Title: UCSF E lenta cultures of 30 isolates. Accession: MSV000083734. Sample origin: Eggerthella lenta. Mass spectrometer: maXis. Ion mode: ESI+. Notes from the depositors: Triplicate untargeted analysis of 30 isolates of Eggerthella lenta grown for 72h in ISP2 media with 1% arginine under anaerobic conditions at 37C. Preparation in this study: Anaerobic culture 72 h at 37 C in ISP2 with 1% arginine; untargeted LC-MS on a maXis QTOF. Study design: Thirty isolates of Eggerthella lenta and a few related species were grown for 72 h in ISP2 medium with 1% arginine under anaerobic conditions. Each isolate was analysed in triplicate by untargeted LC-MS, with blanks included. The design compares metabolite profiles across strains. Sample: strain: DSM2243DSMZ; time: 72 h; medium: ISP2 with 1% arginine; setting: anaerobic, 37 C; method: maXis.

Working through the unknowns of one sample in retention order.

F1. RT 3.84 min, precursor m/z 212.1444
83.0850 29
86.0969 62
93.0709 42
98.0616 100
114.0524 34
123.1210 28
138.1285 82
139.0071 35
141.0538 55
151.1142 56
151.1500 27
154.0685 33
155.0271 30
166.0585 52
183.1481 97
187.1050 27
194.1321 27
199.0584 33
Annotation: By mass alone: 93.0709 C7H9+, 83.0850 C6H11+.

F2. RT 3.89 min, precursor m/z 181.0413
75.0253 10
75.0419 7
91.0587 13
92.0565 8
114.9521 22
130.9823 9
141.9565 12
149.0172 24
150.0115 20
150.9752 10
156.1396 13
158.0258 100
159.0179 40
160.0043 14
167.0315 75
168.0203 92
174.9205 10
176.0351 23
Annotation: No confident match or formula.

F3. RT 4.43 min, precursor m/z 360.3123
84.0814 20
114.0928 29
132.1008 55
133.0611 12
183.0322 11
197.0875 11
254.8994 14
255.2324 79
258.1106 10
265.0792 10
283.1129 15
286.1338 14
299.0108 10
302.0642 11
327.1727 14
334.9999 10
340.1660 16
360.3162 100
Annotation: By mass alone: 84.0814 C5H10N+. Often a marker: 84.0814 (lysine or pipecolate immonium); isomers are possible.

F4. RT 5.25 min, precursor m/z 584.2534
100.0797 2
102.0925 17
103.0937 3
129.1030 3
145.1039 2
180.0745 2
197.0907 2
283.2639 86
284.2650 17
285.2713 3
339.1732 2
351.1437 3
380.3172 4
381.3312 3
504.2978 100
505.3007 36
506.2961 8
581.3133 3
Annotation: Precursor loses SO3 to 504.2978. By mass alone: 102.0925 C5H12NO+.

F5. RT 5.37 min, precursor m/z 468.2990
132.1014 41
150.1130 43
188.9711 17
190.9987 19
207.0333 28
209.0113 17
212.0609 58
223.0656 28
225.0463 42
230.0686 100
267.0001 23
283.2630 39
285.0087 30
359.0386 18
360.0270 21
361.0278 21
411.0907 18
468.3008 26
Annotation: By mass alone: 150.1130 C6H16NO3+.

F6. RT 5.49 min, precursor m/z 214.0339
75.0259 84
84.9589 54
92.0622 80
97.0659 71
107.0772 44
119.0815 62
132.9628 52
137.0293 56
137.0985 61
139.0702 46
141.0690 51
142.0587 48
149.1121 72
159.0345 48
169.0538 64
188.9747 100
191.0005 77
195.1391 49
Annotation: Unknown.

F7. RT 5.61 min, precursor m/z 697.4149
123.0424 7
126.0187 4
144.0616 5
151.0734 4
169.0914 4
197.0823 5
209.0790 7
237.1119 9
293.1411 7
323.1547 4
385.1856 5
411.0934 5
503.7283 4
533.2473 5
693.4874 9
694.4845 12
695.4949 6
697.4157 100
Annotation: By mass alone: 126.0187 C5H4NO3+.

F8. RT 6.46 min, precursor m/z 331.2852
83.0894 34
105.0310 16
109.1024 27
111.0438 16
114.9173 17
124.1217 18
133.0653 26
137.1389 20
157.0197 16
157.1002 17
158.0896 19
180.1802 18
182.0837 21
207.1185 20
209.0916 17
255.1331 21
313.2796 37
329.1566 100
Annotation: Ion formula probably C19H39O4+. Some main peaks are unassigned, so the spectrum may be mixed.

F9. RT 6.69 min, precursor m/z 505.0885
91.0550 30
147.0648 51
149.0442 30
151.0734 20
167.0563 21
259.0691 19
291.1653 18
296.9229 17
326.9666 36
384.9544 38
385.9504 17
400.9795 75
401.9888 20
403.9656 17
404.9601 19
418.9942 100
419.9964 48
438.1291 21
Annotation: By mass alone: 91.0550 C7H7+. Often a marker: 91.0550 (benzyl or tropylium); isomers are possible.

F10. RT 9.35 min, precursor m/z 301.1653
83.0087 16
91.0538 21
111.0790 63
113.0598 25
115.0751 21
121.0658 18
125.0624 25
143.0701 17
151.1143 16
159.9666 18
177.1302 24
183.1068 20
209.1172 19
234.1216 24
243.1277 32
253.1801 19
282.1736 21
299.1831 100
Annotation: By mass alone: 121.0658 C8H9O+, 91.0538 C7H7+. Often a marker: 91.0538 (benzyl or tropylium); isomers are possible.

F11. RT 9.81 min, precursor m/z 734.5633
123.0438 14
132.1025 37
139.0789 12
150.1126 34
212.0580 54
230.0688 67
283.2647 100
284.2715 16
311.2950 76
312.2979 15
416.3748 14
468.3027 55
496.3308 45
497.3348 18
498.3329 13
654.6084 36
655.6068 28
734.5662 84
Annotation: Precursor loses SO3 to 654.6084. By mass alone: 150.1126 C6H16NO3+, 132.1025 C6H14NO2+.

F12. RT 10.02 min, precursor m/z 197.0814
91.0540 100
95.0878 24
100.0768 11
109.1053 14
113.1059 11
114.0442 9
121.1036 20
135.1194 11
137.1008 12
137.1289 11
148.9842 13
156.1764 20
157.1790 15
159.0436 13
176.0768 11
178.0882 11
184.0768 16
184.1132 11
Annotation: Ion formula probably C10H13O4+. Some main peaks are unassigned, so the spectrum may be mixed.
